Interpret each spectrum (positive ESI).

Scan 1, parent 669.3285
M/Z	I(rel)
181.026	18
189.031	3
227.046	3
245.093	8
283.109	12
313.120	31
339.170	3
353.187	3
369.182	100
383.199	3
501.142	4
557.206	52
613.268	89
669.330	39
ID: Mass differences fit C4H8 to 613.268. Formula candidates: C41H46N2NaO5+ (score 0.16, explains 100%). Elutes at 23.3 min.

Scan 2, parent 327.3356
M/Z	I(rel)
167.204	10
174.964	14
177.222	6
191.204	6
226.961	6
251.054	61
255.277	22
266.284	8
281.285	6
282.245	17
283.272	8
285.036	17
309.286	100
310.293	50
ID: Composition C20H43N2O+; not identified further. This scan alone may not settle the call. Elutes at 23.5 min.

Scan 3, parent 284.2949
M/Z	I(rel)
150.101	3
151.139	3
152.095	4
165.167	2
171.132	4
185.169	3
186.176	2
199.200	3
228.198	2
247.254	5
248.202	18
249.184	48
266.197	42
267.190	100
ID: Best ion formula, uncertain: C18H38NO+. This scan alone may not settle the call. Much of the strong signal is not assigned to this ion. Elutes at 23.5 min.

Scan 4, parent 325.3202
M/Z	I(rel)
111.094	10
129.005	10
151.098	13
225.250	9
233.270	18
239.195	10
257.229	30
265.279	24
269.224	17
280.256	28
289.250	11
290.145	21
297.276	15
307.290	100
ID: No annotation. Elutes at 23.6 min.

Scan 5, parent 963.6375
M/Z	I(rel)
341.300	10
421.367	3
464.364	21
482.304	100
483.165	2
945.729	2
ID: Composition C46H97N2O14P2+; not identified further. This scan alone may not settle the call. Elutes at 23.7 min.

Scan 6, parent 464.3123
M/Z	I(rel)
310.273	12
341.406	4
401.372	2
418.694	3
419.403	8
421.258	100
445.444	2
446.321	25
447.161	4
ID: C23H47NO6P+; most likely C23H46NO6P as [M+H]+. No structure assigned. This scan alone may not settle the call. Elutes at 23.8 min.

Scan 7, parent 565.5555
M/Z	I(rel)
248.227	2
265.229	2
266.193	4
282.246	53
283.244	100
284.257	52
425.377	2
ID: Best ion formula, uncertain: C36H71N2O2+. The selected precursor is its M+2 isotope peak. Elutes at 24.0 min.

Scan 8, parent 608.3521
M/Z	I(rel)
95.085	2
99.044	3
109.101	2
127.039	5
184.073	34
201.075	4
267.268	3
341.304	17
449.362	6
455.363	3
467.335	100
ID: Mass differences fit C2H8NO4P to 467.335. Fragment formulas: 467.335 C27H47O6+, 184.073 C5H15NO4P+. Best ion formula, uncertain: C29H55NO10P+. Elutes at 24.5 min.

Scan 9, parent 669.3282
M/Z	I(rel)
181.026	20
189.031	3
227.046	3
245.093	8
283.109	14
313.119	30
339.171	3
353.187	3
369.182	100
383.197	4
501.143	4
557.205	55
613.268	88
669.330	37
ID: Mass differences fit C4H8 to 613.268. Formula candidates: C41H46N2NaO5+ (score 0.18, explains 100%). Elutes at 24.7 min.

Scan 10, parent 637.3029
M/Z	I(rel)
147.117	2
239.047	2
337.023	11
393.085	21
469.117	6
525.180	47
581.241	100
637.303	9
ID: Mass differences fit C4H8 to 581.241. Formula candidates: C27H50NaO15+ (score 0.44, explains 100%). Elutes at 24.8 min.

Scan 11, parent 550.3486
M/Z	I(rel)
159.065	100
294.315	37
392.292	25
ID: Peaks explained: 294.315 C20H40N+, 159.065 C7H11O4+. Tentatively CCCCCCCCCCCCC=COCC(COP(=O)(O)OCCNC(=O)CCCCC)OC(C)=O or a related isomer (C27H52NO8P, [M+H]+). Elutes at 24.9 min.

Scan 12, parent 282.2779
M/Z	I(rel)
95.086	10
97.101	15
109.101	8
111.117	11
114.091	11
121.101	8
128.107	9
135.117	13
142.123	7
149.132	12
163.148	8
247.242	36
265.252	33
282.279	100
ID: Mass differences fit NH3 to 265.252, H2O + NH3 to 247.242. A weak lead: FA 18:1 amide, C18H35NO, [M+H]+. Elutes at 25.0 min.

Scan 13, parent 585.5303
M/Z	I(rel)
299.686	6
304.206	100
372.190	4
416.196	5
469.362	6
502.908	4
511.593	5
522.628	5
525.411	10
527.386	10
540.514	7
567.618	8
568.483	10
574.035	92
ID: Composition C36H70N2NaO2+; not identified further. Another ion of the same compound would help confirm this. Elutes at 25.0 min.

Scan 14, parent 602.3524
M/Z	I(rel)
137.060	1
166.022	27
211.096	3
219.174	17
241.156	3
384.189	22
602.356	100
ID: Likely Cn1c(=O)n(Cc2cc(C(C)(C)C)c(O)c(C(C)(C)C)c2)c(=O)n(Cc2cc(C(C)(C)C)c(O)c(C(C)(C)C)c2)c1=O (C34H49N3O5, [M+Na]+). Class: Benzene and substituted derivatives. Elutes at 25.1 min.
Possible structures for C34H49N3O5 [M+Na]+ (probability): 0.77 Cn1c(=O)n(Cc2cc(C(C)(C)C)c(O)c(C(C)(C)C)c2)c(=O)n(Cc2cc(C(C)(C)C)c(O)c(C(C)(C)C)c2)c1=O; 0.23 other

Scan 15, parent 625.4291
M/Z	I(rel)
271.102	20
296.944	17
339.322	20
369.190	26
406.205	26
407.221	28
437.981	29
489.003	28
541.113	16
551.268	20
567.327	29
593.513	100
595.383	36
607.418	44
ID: Mass differences fit H2O to 607.418. Elutes at 25.1 min.

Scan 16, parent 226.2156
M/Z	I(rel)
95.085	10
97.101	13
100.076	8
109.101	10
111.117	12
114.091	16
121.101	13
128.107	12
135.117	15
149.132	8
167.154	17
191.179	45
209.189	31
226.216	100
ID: Mass differences fit NH3 to 209.189, H2O + NH3 to 191.179. Assigned ions: 209.189 C14H25O+, 191.179 C14H23+, 121.101 C9H13+, 114.091 C6H12NO+, 111.117 C8H15+, 97.101 C7H13+. A weak lead: FA 14:1 amide, C14H27NO, [M+H]+. Elutes at 25.1 min.

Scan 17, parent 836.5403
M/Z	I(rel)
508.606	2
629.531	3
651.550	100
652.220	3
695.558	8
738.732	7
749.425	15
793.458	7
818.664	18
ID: [M+H]+ of PS 40:6, C46H78NO10P. This scan alone may not settle the call. Elutes at 25.4 min.

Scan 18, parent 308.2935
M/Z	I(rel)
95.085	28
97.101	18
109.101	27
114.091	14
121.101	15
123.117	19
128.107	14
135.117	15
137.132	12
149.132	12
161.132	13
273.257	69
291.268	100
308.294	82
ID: Mass differences fit NH3 to 291.268, H2O + NH3 to 273.257. Assigned ions: 291.268 C20H35O+, 273.257 C20H33+, 95.085 C7H11+. C20H38NO+; most likely C20H37NO as [M+H]+. No structure assigned. Elutes at 25.4 min.

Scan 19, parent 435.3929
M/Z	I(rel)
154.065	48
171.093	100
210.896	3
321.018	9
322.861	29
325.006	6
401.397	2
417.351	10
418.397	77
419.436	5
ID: Composition C27H51N2O2+; not identified further. This scan alone may not settle the call. Elutes at 25.5 min.

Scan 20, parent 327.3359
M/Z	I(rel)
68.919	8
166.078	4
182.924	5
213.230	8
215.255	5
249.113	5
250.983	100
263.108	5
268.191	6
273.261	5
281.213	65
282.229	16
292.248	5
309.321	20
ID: Composition C20H43N2O+; not identified further. This scan alone may not settle the call. Much of the strong signal is not assigned to this ion. Elutes at 25.6 min.

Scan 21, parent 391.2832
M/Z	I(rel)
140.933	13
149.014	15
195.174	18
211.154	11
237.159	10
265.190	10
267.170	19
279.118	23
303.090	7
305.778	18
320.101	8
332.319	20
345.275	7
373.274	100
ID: Mass differences fit H2O to 373.274. Composition C24H39O4+; not identified further. Elutes at 25.7 min.

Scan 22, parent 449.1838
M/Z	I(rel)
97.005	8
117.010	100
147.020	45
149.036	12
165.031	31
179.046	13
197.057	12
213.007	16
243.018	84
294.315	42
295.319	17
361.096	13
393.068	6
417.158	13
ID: Mass differences fit CH4O to 417.158. Peaks explained: 417.158 C19H31O6P2+, 243.018 C6H13O6P2+, 213.007 C5H11O5P2+, 179.046 C6H12O4P+, 165.031 C5H10O4P+, 147.020 C5H8O3P+. Best ion formula, uncertain: C20H35O7P2+. Elutes at 25.7 min.

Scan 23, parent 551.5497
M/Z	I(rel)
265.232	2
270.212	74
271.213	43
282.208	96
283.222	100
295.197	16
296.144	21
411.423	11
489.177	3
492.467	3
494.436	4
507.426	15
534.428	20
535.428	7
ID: Best ion formula, uncertain: C35H71N2O2+. This scan alone may not settle the call. Much of the strong signal is not assigned to this ion. Elutes at 25.9 min.

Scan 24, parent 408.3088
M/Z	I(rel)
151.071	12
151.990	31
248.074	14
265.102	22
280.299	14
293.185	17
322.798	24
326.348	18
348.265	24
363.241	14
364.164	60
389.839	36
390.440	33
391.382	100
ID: Best ion formula, uncertain: C24H42NO4+. This scan alone may not settle the call. Elutes at 25.9 min.

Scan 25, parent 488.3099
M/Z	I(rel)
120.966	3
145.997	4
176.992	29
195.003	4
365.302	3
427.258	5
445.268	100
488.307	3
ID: Likely the lipid LPE O-18:1 (C23H48NO6P, [M+Na]+). Elutes at 25.9 min.

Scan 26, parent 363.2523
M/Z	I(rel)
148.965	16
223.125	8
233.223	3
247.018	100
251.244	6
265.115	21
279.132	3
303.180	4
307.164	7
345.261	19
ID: Best ion formula, uncertain: C22H35O4+. This scan alone may not settle the call. Much of the strong signal is not assigned to this ion. Elutes at 26.0 min.

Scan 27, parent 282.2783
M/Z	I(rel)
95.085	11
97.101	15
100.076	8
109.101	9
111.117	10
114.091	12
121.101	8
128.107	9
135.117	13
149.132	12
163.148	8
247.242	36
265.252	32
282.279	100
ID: Mass differences fit NH3 to 265.252, H2O + NH3 to 247.242. A weak lead: FA 18:1 amide, C18H35NO, [M+H]+. Elutes at 26.0 min.

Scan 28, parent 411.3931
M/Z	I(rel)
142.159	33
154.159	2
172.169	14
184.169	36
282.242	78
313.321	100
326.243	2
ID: Main product ions: 313.321 C19H41N2O+, 282.242 C17H32NO2+, 184.169 C11H22NO+, 172.169 C10H22NO+, 142.159 C9H20N+. C25H51N2O2+; most likely C25H50N2O2 as [M+H]+. No structure assigned. Elutes at 26.3 min.

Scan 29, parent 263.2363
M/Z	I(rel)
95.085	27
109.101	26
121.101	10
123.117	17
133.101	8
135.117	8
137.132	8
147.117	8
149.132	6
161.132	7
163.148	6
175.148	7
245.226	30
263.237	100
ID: Mass differences fit H2O to 245.226. Composition C18H31O+; not identified further. Elutes at 26.3 min.

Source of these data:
Source: Mus musculus
Instrument: LTQ Orbitrap Velos
Preparation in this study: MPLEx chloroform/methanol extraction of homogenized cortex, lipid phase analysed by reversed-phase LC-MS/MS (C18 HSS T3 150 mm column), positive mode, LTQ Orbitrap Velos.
Time: 2 days
Material: brain cortex
Treatment: wild-type West Nile virus
Strain: C57BL/6J
Method: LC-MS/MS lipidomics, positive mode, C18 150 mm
Extract: MPLEx chloroform/methanol, lipid phase
Project: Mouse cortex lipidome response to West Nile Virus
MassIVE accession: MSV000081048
